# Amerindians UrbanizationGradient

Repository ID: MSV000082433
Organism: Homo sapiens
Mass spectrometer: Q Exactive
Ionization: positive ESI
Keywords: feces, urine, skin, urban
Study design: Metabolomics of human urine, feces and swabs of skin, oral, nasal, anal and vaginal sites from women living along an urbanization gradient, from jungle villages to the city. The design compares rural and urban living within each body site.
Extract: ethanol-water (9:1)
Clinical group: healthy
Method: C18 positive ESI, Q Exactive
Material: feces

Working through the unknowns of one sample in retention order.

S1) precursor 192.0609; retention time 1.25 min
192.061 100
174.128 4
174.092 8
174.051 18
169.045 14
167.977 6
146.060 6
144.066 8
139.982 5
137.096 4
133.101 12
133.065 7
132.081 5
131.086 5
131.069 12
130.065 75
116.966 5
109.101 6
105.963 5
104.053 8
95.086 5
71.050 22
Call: Losses from the precursor: H2O to 174.051. Low-mass fragments fit 131.086 C10H11+, 130.065 C9H8N+. No formula scored well. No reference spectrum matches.

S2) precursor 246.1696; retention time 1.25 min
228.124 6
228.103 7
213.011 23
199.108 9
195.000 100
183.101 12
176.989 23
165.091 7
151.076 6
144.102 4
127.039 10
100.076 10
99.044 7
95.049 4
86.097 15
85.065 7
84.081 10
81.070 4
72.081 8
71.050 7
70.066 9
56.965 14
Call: Best ion formula, uncertain: C12H24NO4+. Much of the strong signal is not assigned to this ion.

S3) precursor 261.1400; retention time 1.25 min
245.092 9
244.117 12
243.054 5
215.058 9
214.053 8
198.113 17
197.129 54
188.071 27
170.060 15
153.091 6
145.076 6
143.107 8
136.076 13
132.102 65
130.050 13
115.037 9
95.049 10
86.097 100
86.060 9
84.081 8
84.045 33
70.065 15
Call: Low-mass fragments fit 132.102 C6H14NO2+, 86.097 C5H12N+, 86.060 C4H8NO+, 84.081 C5H10N+, 84.045 C4H6NO+, 70.065 C4H8N+. No formula scored well. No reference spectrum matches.

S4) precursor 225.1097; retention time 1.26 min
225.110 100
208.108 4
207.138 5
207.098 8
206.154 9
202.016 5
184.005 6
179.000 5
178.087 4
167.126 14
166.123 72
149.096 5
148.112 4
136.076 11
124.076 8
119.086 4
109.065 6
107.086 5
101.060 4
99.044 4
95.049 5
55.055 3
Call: Best ion formula, uncertain: C10H18NaO4+.

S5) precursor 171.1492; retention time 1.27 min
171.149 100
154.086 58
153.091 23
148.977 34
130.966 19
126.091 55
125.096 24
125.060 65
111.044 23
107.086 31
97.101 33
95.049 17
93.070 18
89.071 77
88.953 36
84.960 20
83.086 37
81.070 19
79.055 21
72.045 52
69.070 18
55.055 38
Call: Ion C9H19N2O+, likely [M+H]+ of C9H18N2O; structure open. This scan alone may not settle the call. Estimated probability 0.77.
Peak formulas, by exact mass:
- m/z 55.055 C4H7+ (C5H12N2O lost)
- m/z 69.070 C5H9+ (C4H10N2O lost)
- m/z 72.045 C3H6NO+ (C6H13N lost)
- m/z 79.055 C6H7+ (C3H12N2O lost)
- m/z 81.070 C6H9+ (C3H10N2O lost)
- m/z 83.086 C6H11+ (C3H8N2O lost)
- m/z 89.071 C3H9N2O+ (C6H10 lost)
- m/z 93.070 C7H9+ (C2H10N2O lost)
- m/z 97.101 C7H13+ (C2H6N2O lost)
- m/z 107.086 C8H11+ (CH8N2O lost)
- m/z 125.096 C8H13O+ (CH6N2 lost)
- m/z 126.091 C7H12NO+ (C2H7N lost)
- m/z 171.149 C9H19N2O+ (precursor)

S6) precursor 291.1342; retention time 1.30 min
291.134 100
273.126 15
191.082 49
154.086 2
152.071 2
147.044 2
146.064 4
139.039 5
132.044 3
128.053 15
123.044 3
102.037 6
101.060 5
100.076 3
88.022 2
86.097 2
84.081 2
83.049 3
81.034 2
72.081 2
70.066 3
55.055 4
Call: Ion C15H19N2O4+, likely [M+H]+ of C15H18N2O4; structure open. This scan alone may not settle the call. Estimated probability 0.71.
Peak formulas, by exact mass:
- m/z 55.055 C4H7+
- m/z 70.066 C4H8N+
- m/z 83.049 C5H7O+
- m/z 84.081 C5H10N+
- m/z 86.097 C5H12N+
- m/z 100.076 C5H10NO+ (C10H9NO3 lost)
- m/z 101.060 C5H9O2+ (C10H10N2O2 lost)
- m/z 123.044 C7H7O2+ (C8H12N2O2 lost)
- m/z 132.044 C8H6NO+ (C7H13NO3 lost)
- m/z 139.039 C7H7O3+ (C8H12N2O lost)
- m/z 154.086 C8H12NO2+ (C7H7NO2 lost)
- m/z 191.082 C10H11N2O2+ (C5H8O2 lost)
- m/z 291.134 C15H19N2O4+ (precursor)

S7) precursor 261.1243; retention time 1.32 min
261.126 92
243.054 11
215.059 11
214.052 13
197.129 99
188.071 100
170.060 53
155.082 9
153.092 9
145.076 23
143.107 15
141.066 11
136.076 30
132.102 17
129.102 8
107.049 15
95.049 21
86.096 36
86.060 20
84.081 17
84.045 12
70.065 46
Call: Losses from the precursor: C3H9NO2 to 170.060. Candidate ion formulas, none certain: C14H17N2O3+, score 0.67. Assuming C14H17N2O3+: fragment formulas: 188.071 C11H10NO2+, 170.060 C11H8NO+, 155.082 C7H11N2O2+, 153.092 C9H13O2+, 145.076 C9H9N2+, 141.066 C6H9N2O2+, 136.076 C8H10NO+, 129.102 C6H13N2O+, 107.049 C7H7O+, 95.049 C6H7O+, 86.096 C5H12N+, 86.060 C4H8NO+, 84.081 C5H10N+, 84.045 C4H6NO+, 70.065 C4H8N+. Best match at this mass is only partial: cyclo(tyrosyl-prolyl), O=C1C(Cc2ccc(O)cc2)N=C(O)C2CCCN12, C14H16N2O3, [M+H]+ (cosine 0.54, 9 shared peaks).

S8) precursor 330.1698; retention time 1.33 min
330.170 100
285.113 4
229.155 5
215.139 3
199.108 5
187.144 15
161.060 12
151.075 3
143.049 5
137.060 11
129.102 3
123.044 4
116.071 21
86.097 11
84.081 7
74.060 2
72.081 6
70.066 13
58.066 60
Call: Best ion formula, uncertain: C19H24NO4+. Estimated probability 0.59.
Ranked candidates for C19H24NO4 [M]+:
- 0.19 COc1cc2c(cc1O)C(Cc1ccc(O)c(O)c1)[N+](C)(C)CC2
- 0.81 not listed
Peak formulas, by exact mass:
- m/z 58.066 C3H8N+
- m/z 70.066 C4H8N+
- m/z 72.081 C4H10N+
- m/z 84.081 C5H10N+
- m/z 86.097 C5H12N+
- m/z 116.071 C5H10NO2+
- m/z 123.044 C7H7O2+
- m/z 137.060 C8H9O2+ (C11H15NO2 lost)
- m/z 143.049 C10H7O+ (C9H17NO3 lost)
- m/z 151.075 C9H11O2+ (C10H13NO2 lost)
- m/z 161.060 C10H9O2+ (C9H15NO2 lost)
- m/z 285.113 C17H17O4+ (C2H7N lost)
- m/z 330.170 C19H24NO4+ (precursor)

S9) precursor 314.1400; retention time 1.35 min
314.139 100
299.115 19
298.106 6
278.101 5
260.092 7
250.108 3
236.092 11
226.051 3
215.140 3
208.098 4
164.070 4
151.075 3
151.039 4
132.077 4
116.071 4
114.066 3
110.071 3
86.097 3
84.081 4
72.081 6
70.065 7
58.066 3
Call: Best ion formula, uncertain: C18H20NO4+. This spectrum alone may not be enough to confirm it. Estimated probability 0.55.
Ranked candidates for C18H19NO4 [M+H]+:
- 0.48 Coumarin 314, CCOC(=O)c1cc2cc3c4c(c2oc1=O)CCCN4CCC3
- 0.52 not listed
Peak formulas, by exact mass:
- m/z 58.066 C3H8N+
- m/z 70.065 C4H8N+
- m/z 72.081 C4H10N+
- m/z 84.081 C5H10N+
- m/z 86.097 C5H12N+
- m/z 116.071 C5H10NO2+ (C13H10O2 lost)
- m/z 151.039 C8H7O3+ (C10H13NO lost)
- m/z 151.075 C9H11O2+ (C9H9NO2 lost)
- m/z 164.070 C9H10NO2+ (C9H10O2 lost)
- m/z 208.098 C11H14NO3+ (C7H6O lost)
- m/z 236.092 C12H14NO4+ (C6H6 lost)
- m/z 250.108 C13H16NO4+ (C5H4 lost)
- m/z 260.092 C14H14NO4+ (C4H6 lost)
- m/z 299.115 C17H17NO4+•
- m/z 314.139 C18H20NO4+ (precursor)

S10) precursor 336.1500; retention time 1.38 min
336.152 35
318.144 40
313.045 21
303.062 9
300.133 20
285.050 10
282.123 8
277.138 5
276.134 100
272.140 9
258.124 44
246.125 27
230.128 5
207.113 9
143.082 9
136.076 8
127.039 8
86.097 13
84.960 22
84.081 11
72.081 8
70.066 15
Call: Likely metal adduct ion. Estimated probability 0.52.

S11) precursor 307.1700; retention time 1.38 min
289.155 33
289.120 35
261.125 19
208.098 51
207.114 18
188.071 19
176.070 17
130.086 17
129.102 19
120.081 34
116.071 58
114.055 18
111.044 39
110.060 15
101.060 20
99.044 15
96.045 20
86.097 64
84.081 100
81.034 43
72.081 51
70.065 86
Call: Low-mass fragments fit 130.086 C6H12NO2+, 120.081 C8H10N+, 116.071 C5H10NO2+, 114.055 C5H8NO2+, 111.044 C6H7O2+, 101.060 C5H9O2+, 99.044 C5H7O2+, 96.045 C5H6NO+, 86.097 C5H12N+, 84.081 C5H10N+, 81.034 C5H5O+, 72.081 C4H10N+, 70.065 C4H8N+. No formula scored well. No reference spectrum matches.

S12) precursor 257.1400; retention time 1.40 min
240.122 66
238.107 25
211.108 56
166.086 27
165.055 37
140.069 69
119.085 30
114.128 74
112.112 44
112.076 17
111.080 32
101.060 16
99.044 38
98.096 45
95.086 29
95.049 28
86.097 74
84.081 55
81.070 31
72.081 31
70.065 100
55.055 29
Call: Low-mass fragments fit 119.085 C9H11+, 114.128 C7H16N+, 112.112 C7H14N+, 112.076 C6H10NO+, 101.060 C5H9O2+, 99.044 C5H7O2+, 98.096 C6H12N+, 95.086 C7H11+, 95.049 C6H7O+, 86.097 C5H12N+, 84.081 C5H10N+, 81.070 C6H9+, 72.081 C4H10N+, 70.065 C4H8N+, 55.055 C4H7+. Candidate ion formulas, none certain: C14H17N4O+, score 0.20. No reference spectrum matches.

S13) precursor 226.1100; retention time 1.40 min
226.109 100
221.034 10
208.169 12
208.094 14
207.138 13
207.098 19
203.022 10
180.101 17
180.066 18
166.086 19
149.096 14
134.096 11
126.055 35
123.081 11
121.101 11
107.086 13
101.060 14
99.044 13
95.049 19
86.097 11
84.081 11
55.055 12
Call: Low-mass fragments fit 149.096 C10H13O+, 134.096 C9H12N+, 121.101 C9H13+, 107.086 C8H11+, 86.097 C5H12N+, 84.081 C5H10N+, 55.055 C4H7+. No formula scored well. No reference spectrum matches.

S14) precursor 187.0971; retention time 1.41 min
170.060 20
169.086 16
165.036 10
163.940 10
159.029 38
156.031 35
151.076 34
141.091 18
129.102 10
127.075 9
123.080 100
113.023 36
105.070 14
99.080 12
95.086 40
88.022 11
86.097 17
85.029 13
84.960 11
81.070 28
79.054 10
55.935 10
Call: Losses from the precursor: H2O to 169.086, 2 H2O to 151.076, CH2O2 to 141.091, CH2O2 + H2O to 123.080. Low-mass fragments fit 141.091 C8H13O2+, 123.080 C8H11O+, 113.023 C5H5O3+, 99.080 C6H11O+, 95.086 C7H11+, 85.029 C4H5O2+, 81.070 C6H9+, 79.054 C6H7+. No formula scored well. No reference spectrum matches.

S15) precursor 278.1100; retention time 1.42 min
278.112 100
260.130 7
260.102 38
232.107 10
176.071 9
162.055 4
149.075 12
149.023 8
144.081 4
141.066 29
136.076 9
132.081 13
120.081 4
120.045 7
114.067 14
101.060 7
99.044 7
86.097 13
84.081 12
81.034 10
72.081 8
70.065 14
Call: Low-mass fragments fit 141.066 C6H9N2O2+, 136.076 C8H10NO+, 120.081 C8H10N+, 101.060 C5H9O2+, 99.044 C5H7O2+, 86.097 C5H12N+, 84.081 C5H10N+, 81.034 C5H5O+, 72.081 C4H10N+, 70.065 C4H8N+. Candidate ion formulas, none certain: C11H17N3NaO4+, score 0.09. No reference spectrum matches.

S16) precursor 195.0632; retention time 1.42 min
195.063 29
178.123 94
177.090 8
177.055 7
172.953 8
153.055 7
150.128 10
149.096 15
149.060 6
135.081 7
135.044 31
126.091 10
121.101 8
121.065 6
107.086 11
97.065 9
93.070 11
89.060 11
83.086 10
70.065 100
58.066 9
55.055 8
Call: Low-mass fragments fit 153.055 C8H9O3+, 97.065 C6H9O+, 93.070 C7H9+, 89.060 C4H9O2+, 83.086 C6H11+, 58.066 C3H8N+, 55.055 C4H7+. No formula scored well. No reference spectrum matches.

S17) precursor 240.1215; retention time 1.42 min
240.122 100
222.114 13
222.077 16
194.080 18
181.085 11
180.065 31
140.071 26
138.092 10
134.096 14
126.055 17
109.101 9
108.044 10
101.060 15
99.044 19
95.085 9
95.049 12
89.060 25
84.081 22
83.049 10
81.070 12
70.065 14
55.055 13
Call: Best ion formula, uncertain: C12H18NO4+. This scan alone may not settle the call. Estimated probability 0.88.
Peak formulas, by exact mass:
- m/z 55.055 C4H7+ (C8H11NO4 lost)
- m/z 70.065 C4H8N+ (C8H10O4 lost)
- m/z 81.070 C6H9+ (C6H9NO4 lost)
- m/z 83.049 C5H7O+ (C7H11NO3 lost)
- m/z 84.081 C5H10N+ (C7H8O4 lost)
- m/z 89.060 C4H9O2+ (C8H9NO2 lost)
- m/z 95.049 C6H7O+ (C6H11NO3 lost)
- m/z 95.085 C7H11+ (C5H7NO4 lost)
- m/z 99.044 C5H7O2+ (C7H11NO2 lost)
- m/z 101.060 C5H9O2+ (C7H9NO2 lost)
- m/z 108.044 C6H6NO+ (C6H12O3 lost)
- m/z 109.101 C8H13+ (C4H5NO4 lost)
- m/z 126.055 C6H8NO2+ (C6H10O2 lost)
- m/z 134.096 C9H12N+ (C3H6O4 lost)
- m/z 138.092 C8H12NO+ (C4H6O3 lost)
- m/z 140.071 C7H10NO2+ (C5H8O2 lost)
- m/z 180.065 C9H10NO3+ (C3H8O lost)
- m/z 181.085 C10H13O3+ (C2H5NO lost)
- m/z 240.122 C12H18NO4+ (precursor)

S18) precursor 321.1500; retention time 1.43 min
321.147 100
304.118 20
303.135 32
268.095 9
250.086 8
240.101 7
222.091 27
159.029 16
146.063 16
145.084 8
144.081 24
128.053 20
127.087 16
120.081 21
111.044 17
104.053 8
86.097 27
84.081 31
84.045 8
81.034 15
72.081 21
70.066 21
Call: Low-mass fragments fit 127.087 C6H11N2O+, 120.081 C8H10N+, 111.044 C6H7O2+, 86.097 C5H12N+, 84.081 C5H10N+, 84.045 C4H6NO+, 81.034 C5H5O+, 72.081 C4H10N+, 70.066 C4H8N+. No formula scored well. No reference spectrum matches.

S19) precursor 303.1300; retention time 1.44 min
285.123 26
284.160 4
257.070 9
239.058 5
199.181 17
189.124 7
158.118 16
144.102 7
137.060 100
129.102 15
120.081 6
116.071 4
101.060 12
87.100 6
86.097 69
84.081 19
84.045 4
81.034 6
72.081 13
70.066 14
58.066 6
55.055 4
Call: Candidate ion formulas, none certain: C11H19N4O6+, score 0.86. If right, neutral C11H18N4O6, [M+H]+. Assuming C11H19N4O6+: fragments: 189.124 C8H17N2O3+, 158.118 C8H16NO2+, 144.102 C7H14NO2+, 137.060 C8H9O2+, 129.102 C6H13N2O+, 120.081 C8H10N+, 101.060 C5H9O2+, 86.097 C5H12N+, 84.081 C5H10N+, 81.034 C5H5O+, 72.081 C4H10N+, 70.066 C4H8N+, 58.066 C3H8N+. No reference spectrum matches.

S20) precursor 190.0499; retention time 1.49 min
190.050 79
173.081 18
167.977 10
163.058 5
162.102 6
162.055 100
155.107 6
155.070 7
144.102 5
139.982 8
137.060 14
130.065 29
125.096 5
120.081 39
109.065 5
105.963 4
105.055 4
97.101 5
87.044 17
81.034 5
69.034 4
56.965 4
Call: Tentatively Kynurenic acid, O=C(O)c1cc(=O)c2ccccc2[nH]1 (C10H7NO3, [M+H]+). Estimated probability 0.58.
Ranked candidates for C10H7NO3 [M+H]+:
- 0.58 Kynurenic acid, O=C(O)c1cc(=O)c2ccccc2[nH]1
- 0.08 (8-hydroxyquinolin-2-yl) formate, O=COc1ccc2cccc(O)c2n1
- 0.04 4-acetyl-1,3-benzoxazole-2-carbaldehyde, CC(=O)c1cccc2oc(C=O)nc12
- 0.30 not listed
Peak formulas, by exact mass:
- m/z 81.034 C5H5O+ (C5H3NO2 lost)
- m/z 162.055 C9H8NO2+ (CO lost)
- m/z 190.050 C10H8NO3+ (precursor)

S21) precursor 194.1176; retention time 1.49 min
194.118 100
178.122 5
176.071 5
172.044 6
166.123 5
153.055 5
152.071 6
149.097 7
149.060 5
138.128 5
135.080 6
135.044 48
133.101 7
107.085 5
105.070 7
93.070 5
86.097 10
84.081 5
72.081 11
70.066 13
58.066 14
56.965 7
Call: Ion C11H16NO2+, likely [M+H]+ of C11H15NO2; structure open. Estimated probability 0.70.
Ranked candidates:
- 0.14 isoproterenol, CC(C)NCC(O)c1ccc(O)c(O)c1 as [M+H-H2O]+
- 0.03 4-[2-(prop-2-enylamino)ethyl]benzene-1,2-diol, C=CCNCCc1ccc(O)c(O)c1 as [M+H]+
- 0.83 not listed
Peak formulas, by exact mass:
- m/z 58.066 C3H8N+ (C8H8O2 lost)
- m/z 70.066 C4H8N+ (C7H8O2 lost)
- m/z 72.081 C4H10N+ (C7H6O2 lost)
- m/z 84.081 C5H10N+ (C6H6O2 lost)
- m/z 86.097 C5H12N+ (C6H4O2 lost)
- m/z 93.070 C7H9+ (C4H7NO2 lost)
- m/z 105.070 C8H9+ (C3H7NO2 lost)
- m/z 107.085 C8H11+ (C3H5NO2 lost)
- m/z 133.101 C10H13+ (CH3NO2 lost)
- m/z 135.044 C8H7O2+ (C3H9N lost)
- m/z 135.080 C9H11O+ (C2H5NO lost)
- m/z 138.128 C9H16N+ (C2O2 lost)
- m/z 149.060 C9H9O2+ (C2H7N lost)
- m/z 149.097 C10H13O+ (CH3NO lost)
- m/z 152.071 C8H10NO2+ (C3H6 lost)
- m/z 166.123 C10H16NO+ (CO lost)
- m/z 194.118 C11H16NO2+ (precursor)

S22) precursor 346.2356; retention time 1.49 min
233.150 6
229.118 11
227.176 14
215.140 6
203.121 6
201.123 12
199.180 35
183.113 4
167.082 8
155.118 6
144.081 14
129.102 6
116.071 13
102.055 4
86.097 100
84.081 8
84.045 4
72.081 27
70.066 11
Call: [M+H]+ of C16H31N3O5; a weak lead is Leu-Thr-Ile, CCC(C)C(NC(=O)C(NC(=O)C(N)CC(C)C)C(C)O)C(=O)O or something close to it. Class: Polypeptides. Estimated probability 0.51.
Peak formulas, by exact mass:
- m/z 70.066 C4H8N+
- m/z 72.081 C4H10N+
- m/z 84.081 C5H10N+
- m/z 86.097 C5H12N+
- m/z 116.071 C5H10NO2+
- m/z 129.102 C6H13N2O+
- m/z 144.081 C10H10N+
- m/z 155.118 C8H15N2O+ (C8H17NO4 lost)
- m/z 167.082 C8H11N2O2+ (C8H21NO3 lost)
- m/z 183.113 C9H15N2O2+ (C7H17NO3 lost)
- m/z 199.180 C11H23N2O+ (C5H9NO4 lost)
- m/z 201.123 C9H17N2O3+ (C7H15NO2 lost)
- m/z 215.140 C10H19N2O3+ (C6H13NO2 lost)
- m/z 227.176 C12H23N2O2+ (C4H9NO3 lost)
- m/z 229.118 C10H17N2O4+ (C6H15NO lost)
- m/z 233.150 C10H21N2O4+ (C6H11NO lost)
